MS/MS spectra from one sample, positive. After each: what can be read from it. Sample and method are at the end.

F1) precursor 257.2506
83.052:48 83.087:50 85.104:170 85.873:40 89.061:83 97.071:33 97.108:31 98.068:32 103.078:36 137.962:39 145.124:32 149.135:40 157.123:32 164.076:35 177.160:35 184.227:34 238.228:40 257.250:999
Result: Tentative composition C16H33O2+. RT 463 s.

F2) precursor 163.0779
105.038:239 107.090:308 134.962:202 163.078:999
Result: Tentative composition C10H11O2+. A better scan would help confirm this. RT 464 s.

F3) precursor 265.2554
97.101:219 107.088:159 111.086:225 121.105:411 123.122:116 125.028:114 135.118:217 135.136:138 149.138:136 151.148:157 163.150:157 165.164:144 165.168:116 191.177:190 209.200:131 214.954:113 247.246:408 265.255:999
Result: Composition C18H33O+; not identified further. RT 466 s.

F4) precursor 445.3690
95.087:148[C7H11+] 107.087:293[C8H11+] 111.082:139[C7H11O+] 123.118:124[C9H15+] 130.160:226 132.103:250 173.098:208[C12H13O+] 175.113:250[C12H15O+] 191.110:422[C12H15O2+] 247.240:144 287.202:180[C19H27O2+] 299.273:124[C22H35+] 409.342:209 410.355:155 427.358:999[C29H47O2+ loss of H2O] 428.361:293 443.387:139 445.369:522[C29H49O3+ (precursor)]
Result: Tentative composition C29H49O3+. (p = 0.54). RT 467 s.

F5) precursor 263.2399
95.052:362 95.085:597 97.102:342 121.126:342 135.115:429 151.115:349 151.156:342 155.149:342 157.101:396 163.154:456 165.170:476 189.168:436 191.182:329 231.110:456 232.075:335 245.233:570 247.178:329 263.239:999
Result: Tentative composition C18H31O+. Much of the strong signal is not assigned to this ion. RT 444 s.

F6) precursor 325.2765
97.067:85[C6H9O+] 109.105:76 123.120:78 127.112:62[C8H15O+] 141.129:437[C9H17O+] 169.125:127[C10H17O2+] 169.163:60 176.882:57 183.140:402[C11H19O2+] 184.143:73 195.138:63[C12H19O2+] 251.239:239[C17H31O+ loss of C3H6O2] 252.240:65 261.222:66[C18H29O+ loss of C2H8O2] 279.235:999[C18H31O2+ loss of C2H6O] 280.238:224 281.242:59 325.276:344[C20H37O3+ (precursor)]
Result: Ion C20H37O3+, likely [M+H]+ of C20H36O3; structure open. (p = 0.85). RT 452 s.

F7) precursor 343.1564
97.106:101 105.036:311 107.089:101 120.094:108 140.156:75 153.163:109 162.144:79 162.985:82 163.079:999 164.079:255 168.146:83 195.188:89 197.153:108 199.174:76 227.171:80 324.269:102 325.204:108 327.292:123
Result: Tentative composition C20H23O5+. Much of the strong signal is not assigned to this ion. RT 445 s.

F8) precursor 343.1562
91.056:80[C7H7+] 95.048:88[C6H7O+] 105.037:371 123.119:85[C9H15+] 145.103:80[C11H13+] 150.105:92 153.132:80 163.078:999[C10H11O2+] 164.080:284 234.994:75 245.232:74 247.247:76 282.275:79 289.286:87 291.691:105 325.274:93 327.286:88 341.263:89
Result: Likely Di(propylene glycol) dibenzoate, CC(COCC(C)OC(=O)c1ccccc1)OC(=O)c1ccccc1 or a close isomer (C20H22O5, [M+H]+). (p = 0.74). RT 438 s.
Chance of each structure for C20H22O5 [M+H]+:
  Di(propylene glycol) dibenzoate, CC(COCC(C)OC(=O)c1ccccc1)OC(=O)c1ccccc1 (0.43)
  3-(3-benzoyloxypropoxy)propyl benzoate, O=C(OCCCOCCCOC(=O)c1ccccc1)c1ccccc1 (0.06)
  2-(2-benzoyloxypropoxy)propyl benzoate, CC(COC(=O)c1ccccc1)OCC(C)OC(=O)c1ccccc1 (0.05)
  none of these (0.46)

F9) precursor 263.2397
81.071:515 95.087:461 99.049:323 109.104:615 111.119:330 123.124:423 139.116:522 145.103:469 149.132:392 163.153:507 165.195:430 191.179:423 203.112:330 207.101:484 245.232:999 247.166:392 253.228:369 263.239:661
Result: Tentative composition C18H31O+. RT 446 s.

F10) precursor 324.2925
95.090:184 97.103:208[C7H13+] 115.077:195[C6H11O2+] 121.103:189[C9H13+] 129.093:116[C7H13O2+] 139.117:249 149.136:222 157.125:166[C9H17O2+] 163.153:179 181.160:155[C12H21O+] 195.181:145 199.174:117 227.204:203[C14H27O2+ loss of C6H11N] 247.244:316[C18H31+ loss of C2H7NO2] 265.255:999[C18H33O+ loss of C2H5NO] 266.256:256 283.267:539[C18H35O2+ loss of C2H3N] 284.271:178
Result: Tentative composition C20H38NO2+. (p = 0.64). RT 468 s.

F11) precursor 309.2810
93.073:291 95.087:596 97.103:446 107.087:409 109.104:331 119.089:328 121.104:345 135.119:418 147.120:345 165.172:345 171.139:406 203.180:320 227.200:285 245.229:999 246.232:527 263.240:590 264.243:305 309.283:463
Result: Composition C20H37O2+; not identified further. RT 444 s.

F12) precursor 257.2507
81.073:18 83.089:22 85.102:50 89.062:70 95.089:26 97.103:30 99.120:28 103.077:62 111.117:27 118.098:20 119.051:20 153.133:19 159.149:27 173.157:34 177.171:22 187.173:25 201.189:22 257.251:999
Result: Tentative composition C16H33O2+. RT 462 s.

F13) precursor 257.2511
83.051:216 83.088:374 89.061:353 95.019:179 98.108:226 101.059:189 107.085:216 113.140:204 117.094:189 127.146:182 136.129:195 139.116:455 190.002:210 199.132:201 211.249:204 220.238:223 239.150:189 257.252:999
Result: Tentative composition C16H33O2+. A better scan would help confirm this. Much of the strong signal is not assigned to this ion. RT 453 s.

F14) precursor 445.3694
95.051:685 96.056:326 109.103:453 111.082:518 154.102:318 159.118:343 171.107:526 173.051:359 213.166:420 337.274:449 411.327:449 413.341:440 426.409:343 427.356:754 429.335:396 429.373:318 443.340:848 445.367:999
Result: Tentative composition C29H49O3+. A better scan would help confirm this. RT 474 s.

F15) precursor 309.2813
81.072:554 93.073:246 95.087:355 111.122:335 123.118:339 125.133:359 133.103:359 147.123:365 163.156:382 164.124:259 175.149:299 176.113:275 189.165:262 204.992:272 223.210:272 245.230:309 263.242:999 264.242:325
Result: Tentatively the lipid FA 18:2 ethyl ester (C20H36O2, [M+H]+). RT 441 s.

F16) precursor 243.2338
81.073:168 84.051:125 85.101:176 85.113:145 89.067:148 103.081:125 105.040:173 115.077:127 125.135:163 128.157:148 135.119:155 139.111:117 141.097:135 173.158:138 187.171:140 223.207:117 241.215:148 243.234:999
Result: Tentative composition C15H31O2+. RT 438 s.

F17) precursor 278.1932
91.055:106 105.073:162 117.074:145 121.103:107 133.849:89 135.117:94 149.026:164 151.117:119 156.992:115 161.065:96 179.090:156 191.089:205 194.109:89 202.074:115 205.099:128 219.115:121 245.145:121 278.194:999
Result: Tentative composition C20H24N+. RT 474 s.

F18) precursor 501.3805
97.103:182[C7H13+] 125.099:153[C8H13O+] 171.105:236[C9H15O3+] 189.115:316[C9H17O4+] 227.131:999[C12H19O4+] 228.136:227 231.124:99[C11H19O5+] 245.141:773[C12H21O5+] 309.292:105 313.277:660[C19H37O3+] 314.285:187 383.276:107 481.353:138 483.368:848[C28H51O6+ loss of H2O] 484.376:327 498.373:123 499.369:113 499.396:130
Result: Tentative composition C28H53O7+. RT 472 s.

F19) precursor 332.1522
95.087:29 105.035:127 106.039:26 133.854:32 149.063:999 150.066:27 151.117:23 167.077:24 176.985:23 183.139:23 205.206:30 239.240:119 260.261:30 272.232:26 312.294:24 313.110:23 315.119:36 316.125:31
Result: Composition C18H22NO5+; not identified further. A better scan would help confirm this. Much of the strong signal is not assigned to this ion. RT 450 s.

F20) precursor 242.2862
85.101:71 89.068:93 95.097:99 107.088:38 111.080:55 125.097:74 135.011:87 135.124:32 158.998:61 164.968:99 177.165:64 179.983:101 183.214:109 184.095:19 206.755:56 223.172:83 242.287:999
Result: Tentative composition C16H36N+. RT 451 s.

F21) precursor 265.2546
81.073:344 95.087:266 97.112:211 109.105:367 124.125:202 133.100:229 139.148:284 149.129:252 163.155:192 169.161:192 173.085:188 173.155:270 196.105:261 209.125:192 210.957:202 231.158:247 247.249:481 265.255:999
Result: Tentative composition C18H33O+. Much of the strong signal is not assigned to this ion. RT 471 s.

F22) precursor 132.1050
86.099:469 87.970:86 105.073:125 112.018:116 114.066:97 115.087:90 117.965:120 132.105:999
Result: Mass differences fit CH2O2 to 86.099. Small ions: 86.099 C5H12N+. Formula: undetermined. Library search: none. RT 438 s.

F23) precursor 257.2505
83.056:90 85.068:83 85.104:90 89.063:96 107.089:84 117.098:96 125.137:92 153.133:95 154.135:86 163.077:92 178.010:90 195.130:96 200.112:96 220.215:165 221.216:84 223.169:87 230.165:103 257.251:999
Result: Tentative composition C16H33O2+. A better scan would help confirm this. RT 454 s.

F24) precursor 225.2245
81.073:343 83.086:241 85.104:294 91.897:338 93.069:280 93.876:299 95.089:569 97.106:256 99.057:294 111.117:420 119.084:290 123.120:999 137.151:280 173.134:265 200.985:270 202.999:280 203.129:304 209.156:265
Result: Composition C15H29O+; not identified further. A better scan would help confirm this. Much of the strong signal is not assigned to this ion. RT 437 s.

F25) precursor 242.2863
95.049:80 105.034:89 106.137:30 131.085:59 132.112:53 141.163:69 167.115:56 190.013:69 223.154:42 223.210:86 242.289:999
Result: Tentative composition C16H36N+. RT 454 s.

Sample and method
Sample origin: Homo sapiens
Acquired on: maXis
Preparation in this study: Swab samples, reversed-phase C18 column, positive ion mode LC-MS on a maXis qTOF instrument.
Material: swab, eye
Method: C18 column, positive mode, maXis
Study: Surferbiome Morocco
Tags: surferbiome, americangut
